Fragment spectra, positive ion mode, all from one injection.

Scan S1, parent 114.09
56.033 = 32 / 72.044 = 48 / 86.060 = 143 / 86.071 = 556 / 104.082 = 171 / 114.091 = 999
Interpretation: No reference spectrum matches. No formula scored well. Fragments with one fitting formula: 86.071 C3H8N3+, 86.060 C4H8NO+, 72.044 C3H6NO+. Eluted at 1302 s.

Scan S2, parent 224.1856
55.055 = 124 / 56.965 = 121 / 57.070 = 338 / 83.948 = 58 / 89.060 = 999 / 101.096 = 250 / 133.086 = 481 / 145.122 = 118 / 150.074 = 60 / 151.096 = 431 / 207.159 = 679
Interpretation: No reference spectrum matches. No formula scored well. Eluted at 1304 s.

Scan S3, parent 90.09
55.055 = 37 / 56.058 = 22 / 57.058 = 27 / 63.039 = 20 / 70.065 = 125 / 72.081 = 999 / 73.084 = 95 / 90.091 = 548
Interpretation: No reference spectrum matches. No formula scored well. Fragments with one fitting formula: 72.081 C4H10N+. Eluted at 1305 s.

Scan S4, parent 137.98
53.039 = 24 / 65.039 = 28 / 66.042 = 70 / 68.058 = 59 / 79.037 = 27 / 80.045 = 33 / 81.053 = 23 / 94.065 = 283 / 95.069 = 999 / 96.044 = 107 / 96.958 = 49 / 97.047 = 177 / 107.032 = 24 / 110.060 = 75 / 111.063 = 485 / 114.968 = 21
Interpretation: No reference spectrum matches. No formula scored well. Eluted at 1308 s.

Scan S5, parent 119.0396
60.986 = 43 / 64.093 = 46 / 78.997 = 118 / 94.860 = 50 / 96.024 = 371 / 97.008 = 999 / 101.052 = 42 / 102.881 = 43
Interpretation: Reads as aluminium adduct ion (AlC2H8N2O2+). Eluted at 1311 s.

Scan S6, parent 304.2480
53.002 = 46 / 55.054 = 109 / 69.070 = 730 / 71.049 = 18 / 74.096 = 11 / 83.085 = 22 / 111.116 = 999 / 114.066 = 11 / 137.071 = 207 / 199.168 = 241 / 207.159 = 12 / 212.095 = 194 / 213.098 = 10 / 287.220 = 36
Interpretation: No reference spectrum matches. No formula scored well. Fragments with one fitting formula: 111.116 C8H15+, 69.070 C5H9+, 55.054 C4H7+. Eluted at 1311 s.

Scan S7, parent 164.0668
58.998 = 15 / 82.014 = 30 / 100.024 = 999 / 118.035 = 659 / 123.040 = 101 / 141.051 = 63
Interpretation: Reads as magnesium adduct ion (MgC6H10N3O+). Eluted at 1316 s.

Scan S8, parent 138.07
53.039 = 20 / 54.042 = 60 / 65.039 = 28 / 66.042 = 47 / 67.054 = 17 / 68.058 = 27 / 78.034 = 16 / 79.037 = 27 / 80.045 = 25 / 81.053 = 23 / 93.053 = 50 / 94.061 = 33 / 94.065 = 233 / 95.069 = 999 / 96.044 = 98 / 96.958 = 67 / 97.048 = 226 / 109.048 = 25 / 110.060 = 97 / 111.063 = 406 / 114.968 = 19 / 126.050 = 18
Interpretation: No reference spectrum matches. No formula scored well. Eluted at 1318 s.

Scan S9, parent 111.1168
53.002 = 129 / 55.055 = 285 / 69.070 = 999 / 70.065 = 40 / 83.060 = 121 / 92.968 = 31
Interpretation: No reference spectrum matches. No formula scored well. Fragments with one fitting formula: 69.070 C5H9+, 55.055 C4H7+. Eluted at 1320 s.

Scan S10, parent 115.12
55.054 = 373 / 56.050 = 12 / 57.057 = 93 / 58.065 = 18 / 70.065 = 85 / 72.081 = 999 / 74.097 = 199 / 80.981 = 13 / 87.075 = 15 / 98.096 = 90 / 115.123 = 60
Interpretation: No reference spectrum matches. No formula scored well. Eluted at 1323 s.

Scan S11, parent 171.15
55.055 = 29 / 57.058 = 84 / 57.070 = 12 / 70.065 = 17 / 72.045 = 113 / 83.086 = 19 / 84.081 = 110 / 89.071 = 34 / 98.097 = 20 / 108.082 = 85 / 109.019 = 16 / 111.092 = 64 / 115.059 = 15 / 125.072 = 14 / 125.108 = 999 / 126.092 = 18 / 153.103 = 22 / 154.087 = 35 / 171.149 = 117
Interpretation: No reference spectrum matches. No formula scored well. Fragments with one fitting formula: 125.108 C7H13N2+, 111.092 C6H11N2+, 84.081 C5H10N+, 72.045 C3H6NO+. Eluted at 1328 s.

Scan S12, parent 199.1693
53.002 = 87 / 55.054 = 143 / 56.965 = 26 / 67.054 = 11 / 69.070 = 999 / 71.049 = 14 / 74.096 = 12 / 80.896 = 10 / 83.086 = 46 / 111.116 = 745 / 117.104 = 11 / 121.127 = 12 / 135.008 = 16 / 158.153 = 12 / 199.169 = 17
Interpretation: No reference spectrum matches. No formula scored well. Fragments with one fitting formula: 69.070 C5H9+, 55.054 C4H7+. Eluted at 1329 s.

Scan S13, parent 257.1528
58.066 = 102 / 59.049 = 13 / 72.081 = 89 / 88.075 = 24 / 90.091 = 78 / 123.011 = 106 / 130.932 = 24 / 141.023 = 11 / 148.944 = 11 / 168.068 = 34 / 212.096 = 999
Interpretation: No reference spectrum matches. No formula scored well. Fragments with one fitting formula: 90.091 C4H12NO+, 72.081 C4H10N+, 58.066 C3H8N+. Eluted at 1331 s.

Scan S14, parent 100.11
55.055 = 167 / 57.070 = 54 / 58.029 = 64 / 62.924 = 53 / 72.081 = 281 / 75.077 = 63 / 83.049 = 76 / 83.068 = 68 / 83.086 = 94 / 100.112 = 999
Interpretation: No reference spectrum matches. No formula scored well. Eluted at 1333 s.

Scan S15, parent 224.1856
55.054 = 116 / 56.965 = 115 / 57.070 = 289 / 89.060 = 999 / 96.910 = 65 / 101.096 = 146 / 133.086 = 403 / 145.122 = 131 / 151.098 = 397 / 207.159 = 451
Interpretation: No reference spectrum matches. No formula scored well. Fragments with one fitting formula: 151.098 C7H11N4+. Eluted at 1335 s.

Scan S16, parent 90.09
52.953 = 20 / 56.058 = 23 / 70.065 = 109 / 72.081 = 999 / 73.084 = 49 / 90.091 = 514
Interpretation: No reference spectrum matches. No formula scored well. Fragments with one fitting formula: 72.081 C4H10N+. Eluted at 1336 s.

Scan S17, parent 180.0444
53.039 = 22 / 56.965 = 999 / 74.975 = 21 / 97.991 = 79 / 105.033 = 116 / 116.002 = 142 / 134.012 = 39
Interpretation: Reads as calcium adduct ion (CaC6H10N3O+). Eluted at 1342 s.

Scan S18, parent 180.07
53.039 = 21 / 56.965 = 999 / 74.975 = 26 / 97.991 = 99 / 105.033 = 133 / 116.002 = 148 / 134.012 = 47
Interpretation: Reads as calcium adduct ion (CaC8H14NO+). Eluted at 1343 s.

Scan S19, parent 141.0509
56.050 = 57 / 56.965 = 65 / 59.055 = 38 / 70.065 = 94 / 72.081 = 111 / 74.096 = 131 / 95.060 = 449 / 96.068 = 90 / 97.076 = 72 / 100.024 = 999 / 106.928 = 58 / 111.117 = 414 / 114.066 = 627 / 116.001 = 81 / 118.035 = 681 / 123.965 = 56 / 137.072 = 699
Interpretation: Reads as magnesium adduct ion (MgC4H9N2O2+). A better scan would help confirm this. Eluted at 1346 s.

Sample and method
Organism: Homo sapiens
MS platform: Q Exactive
Run details: smoking: NonSmoker; method: pHILIC, Q Exactive, positive mode MS/MS; material: urine; clinical group: resistant hypertension patients; extract: chloroform/methanol/water (1:3:1)
Title: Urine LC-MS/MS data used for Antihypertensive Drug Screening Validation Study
